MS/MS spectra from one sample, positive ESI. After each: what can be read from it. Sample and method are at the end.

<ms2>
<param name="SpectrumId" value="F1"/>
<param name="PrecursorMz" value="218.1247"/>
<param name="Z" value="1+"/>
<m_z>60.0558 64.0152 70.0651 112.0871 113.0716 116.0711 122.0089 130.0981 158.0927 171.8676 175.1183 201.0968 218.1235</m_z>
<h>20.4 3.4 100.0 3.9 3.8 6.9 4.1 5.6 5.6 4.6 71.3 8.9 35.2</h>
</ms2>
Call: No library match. No confident formula. By mass alone: 158.0927 C6H12N3O2+, 70.0651 C4H8N+. Retention time: 13.5 min.

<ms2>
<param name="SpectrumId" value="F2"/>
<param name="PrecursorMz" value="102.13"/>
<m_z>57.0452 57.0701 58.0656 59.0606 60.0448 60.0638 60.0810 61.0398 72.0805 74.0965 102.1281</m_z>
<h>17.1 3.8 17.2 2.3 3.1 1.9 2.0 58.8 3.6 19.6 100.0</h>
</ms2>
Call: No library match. No confident formula. By mass alone: 58.0656 C3H8N+. Retention time: 13.4 min.

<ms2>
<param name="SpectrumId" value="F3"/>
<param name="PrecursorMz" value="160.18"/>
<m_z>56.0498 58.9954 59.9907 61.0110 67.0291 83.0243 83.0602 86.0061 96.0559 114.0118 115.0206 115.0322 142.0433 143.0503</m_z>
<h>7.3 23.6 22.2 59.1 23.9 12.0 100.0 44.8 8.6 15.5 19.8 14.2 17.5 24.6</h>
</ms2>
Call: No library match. No confident formula. Retention time: 13.4 min.

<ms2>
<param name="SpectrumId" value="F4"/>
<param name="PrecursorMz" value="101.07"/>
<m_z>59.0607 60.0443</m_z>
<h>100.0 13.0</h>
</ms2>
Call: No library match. No confident formula. By mass alone: 60.0443 C2H6NO+, 59.0607 C2H7N2+. Retention time: 13.5 min.

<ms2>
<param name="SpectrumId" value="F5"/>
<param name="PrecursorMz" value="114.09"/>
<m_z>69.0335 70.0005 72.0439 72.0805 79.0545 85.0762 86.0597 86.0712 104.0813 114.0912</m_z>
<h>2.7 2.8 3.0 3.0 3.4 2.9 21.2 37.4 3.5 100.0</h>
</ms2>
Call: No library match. No confident formula. By mass alone: 86.0712 C3H8N3+, 86.0597 C4H8NO+, 85.0762 C4H9N2+, 72.0805 C4H10N+, 72.0439 C3H6NO+, 69.0335 C4H5O+. Retention time: 13.5 min.

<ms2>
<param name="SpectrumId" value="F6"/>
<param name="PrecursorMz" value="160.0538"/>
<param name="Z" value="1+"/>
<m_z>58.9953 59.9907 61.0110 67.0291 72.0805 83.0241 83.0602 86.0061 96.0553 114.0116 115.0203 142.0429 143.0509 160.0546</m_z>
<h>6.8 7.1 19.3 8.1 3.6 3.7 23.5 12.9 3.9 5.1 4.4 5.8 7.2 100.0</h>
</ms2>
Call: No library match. No confident formula. By mass alone: 96.0553 C4H6N3+, 83.0602 C4H7N2+, 83.0241 C3H3N2O+, 72.0805 C4H10N+, 67.0291 C3H3N2+. Retention time: 13.2 min.

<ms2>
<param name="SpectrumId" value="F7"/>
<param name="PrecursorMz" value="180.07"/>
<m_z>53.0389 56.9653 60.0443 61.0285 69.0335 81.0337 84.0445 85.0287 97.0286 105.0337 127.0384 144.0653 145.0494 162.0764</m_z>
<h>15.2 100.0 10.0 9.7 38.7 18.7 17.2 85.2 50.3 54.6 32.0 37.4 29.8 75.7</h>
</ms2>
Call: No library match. No confident formula. By mass alone: 61.0285 C2H5O2+, 60.0443 C2H6NO+. Retention time: 13.6 min.

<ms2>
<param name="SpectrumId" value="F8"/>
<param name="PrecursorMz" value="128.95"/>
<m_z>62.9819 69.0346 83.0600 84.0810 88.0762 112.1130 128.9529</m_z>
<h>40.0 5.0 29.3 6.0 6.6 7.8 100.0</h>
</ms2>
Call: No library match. No confident formula. Retention time: 13.5 min.

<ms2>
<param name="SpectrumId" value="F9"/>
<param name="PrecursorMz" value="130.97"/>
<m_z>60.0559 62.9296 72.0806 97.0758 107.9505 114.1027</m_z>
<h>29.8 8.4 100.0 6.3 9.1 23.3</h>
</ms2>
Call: Likely inorganic or metal-containing ion. A better scan would help confirm this. Retention time: 13.2 min.

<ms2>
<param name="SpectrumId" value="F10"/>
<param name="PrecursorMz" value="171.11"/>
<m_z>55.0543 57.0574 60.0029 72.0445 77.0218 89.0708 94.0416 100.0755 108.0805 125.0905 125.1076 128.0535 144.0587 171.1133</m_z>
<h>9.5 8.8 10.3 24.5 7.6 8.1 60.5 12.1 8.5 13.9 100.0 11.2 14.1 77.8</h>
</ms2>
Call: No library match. No confident formula. By mass alone: 89.0708 C3H9N2O+. Retention time: 13.4 min.

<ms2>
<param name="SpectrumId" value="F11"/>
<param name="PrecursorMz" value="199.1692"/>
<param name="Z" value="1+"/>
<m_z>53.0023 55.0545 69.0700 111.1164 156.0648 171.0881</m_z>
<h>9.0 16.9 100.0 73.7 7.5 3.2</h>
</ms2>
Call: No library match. No confident formula. By mass alone: 111.1164 C8H15+, 69.0700 C5H9+, 55.0545 C4H7+. Retention time: 13.2 min.

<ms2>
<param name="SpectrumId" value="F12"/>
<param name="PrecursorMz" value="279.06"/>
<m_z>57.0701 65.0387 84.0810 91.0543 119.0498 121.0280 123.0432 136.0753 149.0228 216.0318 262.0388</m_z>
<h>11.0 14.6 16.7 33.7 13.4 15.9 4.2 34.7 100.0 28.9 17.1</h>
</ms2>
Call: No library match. No confident formula. By mass alone: 136.0753 C8H10NO+, 121.0280 C7H5O2+, 91.0543 C7H7+, 84.0810 C5H10N+, 65.0387 C5H5+, 57.0701 C4H9+. Retention time: 13.4 min.

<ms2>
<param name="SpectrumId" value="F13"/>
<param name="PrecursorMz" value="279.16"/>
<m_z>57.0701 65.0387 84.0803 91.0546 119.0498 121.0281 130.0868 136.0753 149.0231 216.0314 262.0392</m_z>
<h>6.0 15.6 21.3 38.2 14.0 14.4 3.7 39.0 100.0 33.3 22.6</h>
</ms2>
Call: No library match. No confident formula. By mass alone: 149.0231 C8H5O3+, 121.0281 C7H5O2+, 91.0546 C7H7+, 84.0803 C5H10N+, 65.0387 C5H5+, 57.0701 C4H9+. Retention time: 13.5 min.

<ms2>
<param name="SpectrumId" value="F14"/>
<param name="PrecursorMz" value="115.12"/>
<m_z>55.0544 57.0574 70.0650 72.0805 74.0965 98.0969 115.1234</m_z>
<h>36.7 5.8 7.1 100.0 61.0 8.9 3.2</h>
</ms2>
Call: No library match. No confident formula. Retention time: 13.3 min.

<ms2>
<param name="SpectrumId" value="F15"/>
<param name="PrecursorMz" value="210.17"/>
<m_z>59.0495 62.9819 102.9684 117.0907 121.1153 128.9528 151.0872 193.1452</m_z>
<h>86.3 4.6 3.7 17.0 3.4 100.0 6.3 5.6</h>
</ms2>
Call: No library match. No confident formula. Retention time: 13.6 min.

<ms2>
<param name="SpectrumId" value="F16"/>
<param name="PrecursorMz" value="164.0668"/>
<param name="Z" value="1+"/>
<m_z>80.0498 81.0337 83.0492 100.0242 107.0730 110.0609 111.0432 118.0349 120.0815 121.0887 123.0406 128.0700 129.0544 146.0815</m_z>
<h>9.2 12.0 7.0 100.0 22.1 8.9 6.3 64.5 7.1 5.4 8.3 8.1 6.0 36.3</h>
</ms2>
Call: Probably not a sample metabolite as such: magnesium adduct ion, MgC6H10N3O+. Retention time: 13.4 min.

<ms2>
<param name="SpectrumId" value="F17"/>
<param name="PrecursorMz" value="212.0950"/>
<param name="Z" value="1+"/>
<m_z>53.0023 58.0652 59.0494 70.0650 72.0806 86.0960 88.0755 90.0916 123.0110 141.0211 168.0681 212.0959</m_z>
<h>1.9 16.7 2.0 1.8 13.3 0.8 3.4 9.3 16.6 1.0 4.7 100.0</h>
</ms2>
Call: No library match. No confident formula. By mass alone: 90.0916 C4H12NO+, 88.0755 C4H10NO+, 72.0806 C4H10N+, 70.0650 C4H8N+, 59.0494 C3H7O+, 58.0652 C3H8N+. Retention time: 13.5 min.

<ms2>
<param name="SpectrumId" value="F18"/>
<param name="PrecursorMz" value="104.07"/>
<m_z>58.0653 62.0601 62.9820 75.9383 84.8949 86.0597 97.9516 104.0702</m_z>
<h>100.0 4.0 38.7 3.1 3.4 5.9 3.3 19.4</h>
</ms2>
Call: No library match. No confident formula. By mass alone: 86.0597 C4H8NO+, 58.0653 C3H8N+. Retention time: 13.4 min.

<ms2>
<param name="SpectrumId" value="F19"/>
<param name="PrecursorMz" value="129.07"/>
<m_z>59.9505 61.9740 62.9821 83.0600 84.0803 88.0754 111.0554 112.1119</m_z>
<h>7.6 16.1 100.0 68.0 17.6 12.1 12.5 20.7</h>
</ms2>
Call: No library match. No confident formula. Retention time: 13.3 min.

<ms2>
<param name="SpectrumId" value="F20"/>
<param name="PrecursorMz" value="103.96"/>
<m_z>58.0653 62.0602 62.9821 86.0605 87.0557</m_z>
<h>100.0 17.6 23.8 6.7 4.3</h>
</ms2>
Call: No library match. No confident formula. Retention time: 13.6 min.

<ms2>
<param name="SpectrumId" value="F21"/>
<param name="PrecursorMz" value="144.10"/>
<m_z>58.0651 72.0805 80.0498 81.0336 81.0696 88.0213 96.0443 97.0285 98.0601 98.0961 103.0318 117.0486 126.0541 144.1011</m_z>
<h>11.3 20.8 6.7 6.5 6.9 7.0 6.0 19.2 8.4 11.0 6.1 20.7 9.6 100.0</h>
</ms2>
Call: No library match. No confident formula. By mass alone: 98.0961 C6H12N+, 98.0601 C5H8NO+, 81.0696 C6H9+, 72.0805 C4H10N+, 58.0651 C3H8N+. Retention time: 13.4 min.

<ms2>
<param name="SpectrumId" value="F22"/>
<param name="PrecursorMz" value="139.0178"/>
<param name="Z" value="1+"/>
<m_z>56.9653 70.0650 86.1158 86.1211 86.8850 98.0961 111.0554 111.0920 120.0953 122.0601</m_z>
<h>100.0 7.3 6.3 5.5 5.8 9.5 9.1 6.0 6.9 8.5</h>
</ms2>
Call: Likely inorganic or metal-containing ion. Retention time: 13.5 min.

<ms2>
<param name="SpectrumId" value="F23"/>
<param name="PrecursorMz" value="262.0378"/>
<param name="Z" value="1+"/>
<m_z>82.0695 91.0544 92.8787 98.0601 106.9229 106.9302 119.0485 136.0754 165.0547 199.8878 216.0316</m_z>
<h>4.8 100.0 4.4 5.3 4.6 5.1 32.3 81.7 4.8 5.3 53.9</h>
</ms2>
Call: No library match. No confident formula. By mass alone: 136.0754 C8H10NO+, 98.0601 C5H8NO+, 91.0544 C7H7+. Retention time: 13.4 min.

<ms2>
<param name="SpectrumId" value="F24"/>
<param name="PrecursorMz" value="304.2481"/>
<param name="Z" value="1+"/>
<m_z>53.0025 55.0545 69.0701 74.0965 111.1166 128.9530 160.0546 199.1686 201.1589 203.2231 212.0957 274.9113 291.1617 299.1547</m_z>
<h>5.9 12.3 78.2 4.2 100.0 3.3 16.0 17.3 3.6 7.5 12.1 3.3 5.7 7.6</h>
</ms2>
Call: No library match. No confident formula. By mass alone: 111.1166 C8H15+, 69.0701 C5H9+, 55.0545 C4H7+. Retention time: 13.3 min.

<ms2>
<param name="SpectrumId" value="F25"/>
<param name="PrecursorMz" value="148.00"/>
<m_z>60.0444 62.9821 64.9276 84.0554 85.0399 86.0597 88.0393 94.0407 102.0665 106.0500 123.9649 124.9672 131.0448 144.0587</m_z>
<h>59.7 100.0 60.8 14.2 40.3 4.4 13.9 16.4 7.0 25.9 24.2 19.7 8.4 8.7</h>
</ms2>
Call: Likely inorganic or metal-containing ion. A better scan would help confirm this. Retention time: 13.3 min.

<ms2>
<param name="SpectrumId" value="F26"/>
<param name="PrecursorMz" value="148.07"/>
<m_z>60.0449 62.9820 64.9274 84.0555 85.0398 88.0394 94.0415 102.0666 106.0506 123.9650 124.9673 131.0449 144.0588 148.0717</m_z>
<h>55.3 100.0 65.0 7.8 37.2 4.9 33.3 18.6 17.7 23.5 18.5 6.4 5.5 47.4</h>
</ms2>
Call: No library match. No confident formula. By mass alone: 85.0398 C3H5N2O+, 84.0555 C3H6N3+. Retention time: 13.3 min.

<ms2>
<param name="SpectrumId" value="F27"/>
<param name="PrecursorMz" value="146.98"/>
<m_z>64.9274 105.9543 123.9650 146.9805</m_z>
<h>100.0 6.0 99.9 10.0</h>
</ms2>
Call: Likely inorganic or metal-containing ion. Retention time: 13.3 min.

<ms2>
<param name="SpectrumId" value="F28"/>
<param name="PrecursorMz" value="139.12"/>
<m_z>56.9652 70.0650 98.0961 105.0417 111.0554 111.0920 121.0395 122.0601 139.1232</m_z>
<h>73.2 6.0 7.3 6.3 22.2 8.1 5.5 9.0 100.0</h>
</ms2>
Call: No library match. No confident formula. Retention time: 13.3 min.

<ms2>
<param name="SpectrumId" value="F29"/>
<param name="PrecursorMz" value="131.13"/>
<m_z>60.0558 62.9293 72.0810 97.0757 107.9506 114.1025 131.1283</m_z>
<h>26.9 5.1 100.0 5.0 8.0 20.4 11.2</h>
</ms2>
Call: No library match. No confident formula. By mass alone: 114.1025 C5H12N3+, 72.0810 C4H10N+. Retention time: 13.5 min.

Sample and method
Organism: Homo sapiens
Mass spectrometer: Q Exactive
Preparation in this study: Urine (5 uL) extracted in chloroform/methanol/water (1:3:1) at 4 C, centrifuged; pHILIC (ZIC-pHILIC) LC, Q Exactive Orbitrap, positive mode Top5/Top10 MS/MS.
Smoking: NonSmoker
Material: urine
Extract: chloroform/methanol/water (1:3:1)
Clinical group: resistant hypertension patients
Method: pHILIC, Q Exactive, positive mode MS/MS
Dataset: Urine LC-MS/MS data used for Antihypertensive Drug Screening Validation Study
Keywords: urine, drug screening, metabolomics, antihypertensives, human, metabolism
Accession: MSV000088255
